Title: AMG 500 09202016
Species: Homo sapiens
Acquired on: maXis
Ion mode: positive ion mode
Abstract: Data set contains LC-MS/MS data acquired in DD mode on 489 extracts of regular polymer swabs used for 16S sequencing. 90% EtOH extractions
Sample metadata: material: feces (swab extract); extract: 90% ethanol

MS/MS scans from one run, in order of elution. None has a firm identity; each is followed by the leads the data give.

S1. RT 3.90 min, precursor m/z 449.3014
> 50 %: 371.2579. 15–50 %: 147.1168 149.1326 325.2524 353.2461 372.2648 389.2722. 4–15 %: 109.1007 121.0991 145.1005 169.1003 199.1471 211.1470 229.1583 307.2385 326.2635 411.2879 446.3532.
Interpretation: Ion formula probably C25H41N2O5+.
Fragment ions: 372.2648: C24H36O3+•; 371.2579: C24H35O3+ (loss of CH6N2O2); 325.2524: C23H33O+; 307.2385: C18H31N2O2+; 229.1583: C16H21O+; 199.1471: C15H19+; 169.1003: C13H13+; 149.1326: C11H17+; 147.1168: C11H15+; 145.1005: C11H13+; 109.1007: C8H13+

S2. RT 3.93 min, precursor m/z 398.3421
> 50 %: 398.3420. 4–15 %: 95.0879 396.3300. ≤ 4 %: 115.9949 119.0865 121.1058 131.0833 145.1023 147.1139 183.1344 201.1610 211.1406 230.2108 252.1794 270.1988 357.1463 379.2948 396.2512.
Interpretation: Ion formula probably C27H44NO+.

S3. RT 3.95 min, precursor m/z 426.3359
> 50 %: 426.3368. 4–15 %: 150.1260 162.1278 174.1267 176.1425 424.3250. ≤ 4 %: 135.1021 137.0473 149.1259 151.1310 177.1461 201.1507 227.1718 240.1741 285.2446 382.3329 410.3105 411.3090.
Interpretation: Fragments with one fitting formula: 162.1278 C11H16N+, 135.1021 C6H15O3+. No formula scored well. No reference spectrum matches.

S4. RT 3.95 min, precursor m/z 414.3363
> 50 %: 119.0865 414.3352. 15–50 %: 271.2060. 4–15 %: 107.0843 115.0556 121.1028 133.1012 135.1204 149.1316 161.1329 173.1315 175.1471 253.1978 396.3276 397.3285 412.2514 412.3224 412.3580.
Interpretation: Ion formula probably C27H44NO2+. Likely class: Steroids and steroid derivatives.
Fragment ions: 414.3352: precursor; 271.2060: C19H27O+; 175.1471: C13H19+; 173.1315: C13H17+; 161.1329: C12H17+; 149.1316: C11H17+; 133.1012: C10H13+; 119.0865: C9H11+

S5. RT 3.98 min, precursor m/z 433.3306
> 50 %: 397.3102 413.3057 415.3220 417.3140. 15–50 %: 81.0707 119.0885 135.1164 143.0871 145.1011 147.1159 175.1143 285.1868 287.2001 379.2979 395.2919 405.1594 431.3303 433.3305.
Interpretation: The ion is C27H45O4+.

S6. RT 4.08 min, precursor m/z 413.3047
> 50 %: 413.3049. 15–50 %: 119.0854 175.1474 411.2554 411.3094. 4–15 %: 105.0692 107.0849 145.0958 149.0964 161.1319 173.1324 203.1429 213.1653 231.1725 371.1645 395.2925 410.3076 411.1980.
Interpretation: The ion is C27H41O3+.

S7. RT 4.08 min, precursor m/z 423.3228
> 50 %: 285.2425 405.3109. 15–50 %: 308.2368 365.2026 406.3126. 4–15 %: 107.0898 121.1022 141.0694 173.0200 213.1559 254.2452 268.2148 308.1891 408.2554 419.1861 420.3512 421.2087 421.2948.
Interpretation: Precursor loses H2O to 405.3109. Formula candidates: C24H43N2O4+ 0.74. Top candidate: [M+H]+ of C24H42N2O4. If C24H43N2O4+: peaks explained: 405.3109 C24H41N2O3+, 308.2368 C22H30N+, 285.2425 C17H33O3+, 141.0694 C11H9+. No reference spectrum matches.

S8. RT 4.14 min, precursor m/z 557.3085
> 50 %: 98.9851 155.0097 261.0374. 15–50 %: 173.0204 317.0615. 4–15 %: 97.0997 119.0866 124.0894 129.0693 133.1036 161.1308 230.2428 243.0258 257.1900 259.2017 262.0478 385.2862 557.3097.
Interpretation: Ion formula probably C30H46NaO8+.
Fragment ions: 557.3097: precursor; 261.0374: C11H10NaO6+; 257.1900: C18H25O+; 243.0258: C11H8NaO5+; 173.0204: C8H6NaO3+; 129.0693: C10H9+
